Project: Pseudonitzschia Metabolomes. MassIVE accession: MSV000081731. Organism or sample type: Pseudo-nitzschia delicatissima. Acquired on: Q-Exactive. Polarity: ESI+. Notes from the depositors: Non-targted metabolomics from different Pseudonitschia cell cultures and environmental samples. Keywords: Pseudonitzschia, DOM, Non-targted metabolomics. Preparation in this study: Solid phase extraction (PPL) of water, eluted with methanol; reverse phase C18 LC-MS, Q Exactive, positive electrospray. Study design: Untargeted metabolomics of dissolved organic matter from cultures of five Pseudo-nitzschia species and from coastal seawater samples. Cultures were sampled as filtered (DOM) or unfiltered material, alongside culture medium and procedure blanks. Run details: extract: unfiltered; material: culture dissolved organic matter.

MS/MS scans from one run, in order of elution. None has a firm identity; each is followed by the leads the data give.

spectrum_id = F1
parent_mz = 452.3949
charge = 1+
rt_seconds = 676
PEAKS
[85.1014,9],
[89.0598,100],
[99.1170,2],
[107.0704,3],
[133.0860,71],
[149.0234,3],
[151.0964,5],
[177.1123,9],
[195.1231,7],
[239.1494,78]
[M+NH4]+ of C24H50O6; probably CCCCCCCCCCCCCCOCCOCCOCCOCCOCCO or a near isomer.
Peaks:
- 239.1494: C10H23O6+
- 195.1231: C8H19O5+
- 151.0964: C6H15O4+
- 85.1014: C6H13+
Structure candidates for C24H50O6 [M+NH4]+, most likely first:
- CCCCCCCCCCCCCCOCCOCCOCCOCCOCCO: 75%
- something else: 25%

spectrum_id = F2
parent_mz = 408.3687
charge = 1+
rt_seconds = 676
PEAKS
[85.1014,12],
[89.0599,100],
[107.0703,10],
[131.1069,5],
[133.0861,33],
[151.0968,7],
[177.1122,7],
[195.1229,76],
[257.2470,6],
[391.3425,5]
[M+NH4]+ of C22H46O5; a weak lead is 2-[2-[2-(2-tetradecoxyethoxy)ethoxy]ethoxy]ethanol, CCCCCCCCCCCCCCOCCOCCOCCOCCO or something close to it. Class: Organooxygen compounds.
Peaks:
- 391.3425: C22H47O5+ loss of NH3
- 195.1229: C8H19O5+
- 151.0968: C6H15O4+
- 131.1069: C7H15O2+
- 107.0703: C4H11O3+
- 85.1014: C6H13+
Structure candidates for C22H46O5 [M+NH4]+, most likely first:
- 2-[2-[2-(2-tetradecoxyethoxy)ethoxy]ethoxy]ethanol, CCCCCCCCCCCCCCOCCOCCOCCOCCO: 63%
- something else: 37%

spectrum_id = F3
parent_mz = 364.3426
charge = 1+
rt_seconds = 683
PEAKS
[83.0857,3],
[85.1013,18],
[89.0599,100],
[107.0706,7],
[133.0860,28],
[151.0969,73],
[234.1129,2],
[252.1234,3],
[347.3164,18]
[M+NH4]+ of C20H42O4; a weak lead is 2-[2-(2-tetradecoxyethoxy)ethoxy]ethanol, CCCCCCCCCCCCCCOCCOCCOCCO or something close to it.
Peaks:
- 347.3164: C20H43O4+ loss of NH3
- 151.0969: C6H15O4+
- 107.0706: C4H11O3+
- 85.1013: C6H13+
Structure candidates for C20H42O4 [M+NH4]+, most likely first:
- 2-[2-(2-tetradecoxyethoxy)ethoxy]ethanol, CCCCCCCCCCCCCCOCCOCCOCCO: 61%
- something else: 39%

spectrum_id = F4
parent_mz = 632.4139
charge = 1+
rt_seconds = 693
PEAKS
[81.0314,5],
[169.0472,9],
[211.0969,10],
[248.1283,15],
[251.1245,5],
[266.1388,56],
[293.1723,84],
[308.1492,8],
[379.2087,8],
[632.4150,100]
Best ion formula, uncertain: C34H59NNaO8+. Another ion of the same compound would help confirm this.
Peaks:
- 632.4150: C34H59NNaO8+ (precursor)
- 379.2087: C19H32NaO6+
- 308.1492: C16H22NO5+
- 293.1723: C15H26NaO4+
- 266.1388: C14H20NO4+
- 251.1245: C12H20NaO4+
- 248.1283: C14H18NO3+
- 211.0969: C11H15O4+
- 169.0472: C6H10NaO4+
- 81.0314: C3H6NaO+

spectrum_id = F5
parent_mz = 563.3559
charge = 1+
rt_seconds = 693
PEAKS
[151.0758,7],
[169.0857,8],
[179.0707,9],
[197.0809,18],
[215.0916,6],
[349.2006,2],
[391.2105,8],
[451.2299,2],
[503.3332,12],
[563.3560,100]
Best ion formula, uncertain: C30H52NaO8+. Another ion of the same compound would help confirm this.
Peaks:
- 563.3560: C30H52NaO8+ (precursor)
- 503.3332: C28H48NaO6+ loss of C2H4O2
- 451.2299: C22H36NaO8+
- 391.2105: C20H32NaO6+
- 215.0916: C10H15O5+
- 197.0809: C10H13O4+
- 179.0707: C10H11O3+
- 169.0857: C9H13O3+
- 151.0758: C9H11O2+

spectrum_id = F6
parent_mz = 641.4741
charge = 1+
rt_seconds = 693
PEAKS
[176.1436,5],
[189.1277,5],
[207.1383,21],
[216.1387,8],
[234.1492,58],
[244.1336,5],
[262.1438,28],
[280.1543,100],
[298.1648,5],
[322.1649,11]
Best ion formula, uncertain: C35H65N2O8+.
Peaks:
- 322.1649: C17H24NO5+
- 298.1648: C15H24NO5+
- 280.1543: C15H22NO4+
- 262.1438: C15H20NO3+
- 244.1336: C15H18NO2+
- 234.1492: C14H20NO2+
- 216.1387: C14H18NO+
- 207.1383: C13H19O2+
- 189.1277: C13H17O+
- 176.1436: C12H18N+

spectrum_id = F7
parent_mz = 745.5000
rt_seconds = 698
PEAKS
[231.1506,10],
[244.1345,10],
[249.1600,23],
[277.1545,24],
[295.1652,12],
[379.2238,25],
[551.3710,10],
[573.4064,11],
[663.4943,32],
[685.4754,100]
Best ion formula, uncertain: C40H70N2NaO9+. A better scan would help confirm this.
Peaks:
- 685.4754: C38H66N2NaO7+ loss of C2H4O2
- 573.4064: C37H53N2O3+
- 295.1652: C15H23N2O4+
- 277.1545: C15H21N2O3+
- 249.1600: C14H21N2O2+
- 244.1345: C15H18NO2+
- 231.1506: C14H19N2O+

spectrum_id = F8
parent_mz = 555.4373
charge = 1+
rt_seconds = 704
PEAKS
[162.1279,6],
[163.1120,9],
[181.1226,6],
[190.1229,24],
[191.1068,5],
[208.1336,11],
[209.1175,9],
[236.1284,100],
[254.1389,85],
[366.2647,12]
Best ion formula, uncertain: C31H59N2O6+.
Peaks:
- 366.2647: C21H36NO4+
- 254.1389: C13H20NO4+
- 236.1284: C13H18NO3+
- 209.1175: C12H17O3+
- 208.1336: C12H18NO2+
- 191.1068: C12H15O2+
- 190.1229: C12H16NO+
- 181.1226: C11H17O2+
- 163.1120: C11H15O+
- 162.1279: C11H16N+

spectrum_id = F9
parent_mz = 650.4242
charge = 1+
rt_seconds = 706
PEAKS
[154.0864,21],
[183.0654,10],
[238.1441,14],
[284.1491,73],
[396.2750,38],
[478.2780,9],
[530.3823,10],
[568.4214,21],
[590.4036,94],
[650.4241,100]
Ion C34H61NNaO9+, likely [M+Na]+ of C34H61NO9; structure open.
Peaks:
- 650.4241: C34H61NNaO9+ (precursor)
- 590.4036: C32H57NNaO7+ loss of C2H4O2
- 478.2780: C24H41NNaO7+
- 396.2750: C22H38NO5+
- 284.1491: C14H22NO5+
- 238.1441: C13H20NO3+
- 183.0654: C9H11O4+
- 154.0864: C8H12NO2+

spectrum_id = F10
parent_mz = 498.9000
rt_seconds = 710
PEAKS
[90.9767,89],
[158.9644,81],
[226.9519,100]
Reads as salt cluster ion (C7H3O10F6Na6+).

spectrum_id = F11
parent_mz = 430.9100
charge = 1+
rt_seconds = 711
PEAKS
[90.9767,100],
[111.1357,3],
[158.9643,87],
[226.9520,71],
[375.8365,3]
Reads as inorganic or metal-containing ion.

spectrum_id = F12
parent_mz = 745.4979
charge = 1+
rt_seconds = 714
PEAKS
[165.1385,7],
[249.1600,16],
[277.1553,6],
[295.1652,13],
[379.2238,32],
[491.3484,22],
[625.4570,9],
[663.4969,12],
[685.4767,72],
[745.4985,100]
Ion C40H70N2NaO9+, likely [M+Na]+ of C40H70N2O9; structure open.
Peaks:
- 745.4985: C40H70N2NaO9+ (precursor)
- 685.4767: C38H66N2NaO7+ loss of C2H4O2
- 663.4969: C38H67N2O7+ loss of C2H3NaO2
- 295.1652: C15H23N2O4+
- 249.1600: C14H21N2O2+
- 165.1385: C10H17N2+

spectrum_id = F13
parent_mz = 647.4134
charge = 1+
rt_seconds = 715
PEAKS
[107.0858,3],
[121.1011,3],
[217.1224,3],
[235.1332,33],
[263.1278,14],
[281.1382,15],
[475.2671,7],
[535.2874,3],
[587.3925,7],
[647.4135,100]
Best ion formula, uncertain: C35H60NaO9+.
Peaks:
- 647.4135: C35H60NaO9+ (precursor)
- 587.3925: C33H56NaO7+ loss of C2H4O2
- 535.2874: C27H44NaO9+
- 475.2671: C25H40NaO7+
- 281.1382: C15H21O5+
- 263.1278: C15H19O4+
- 235.1332: C14H19O3+
- 217.1224: C14H17O2+
- 121.1011: C9H13+
- 107.0858: C8H11+

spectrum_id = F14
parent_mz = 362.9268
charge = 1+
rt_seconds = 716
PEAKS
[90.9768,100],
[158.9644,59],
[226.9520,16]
Reads as salt cluster ion (C5H5O10Na6+).

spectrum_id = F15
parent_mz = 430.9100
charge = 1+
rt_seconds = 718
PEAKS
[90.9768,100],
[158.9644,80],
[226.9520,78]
Reads as inorganic or metal-containing ion.
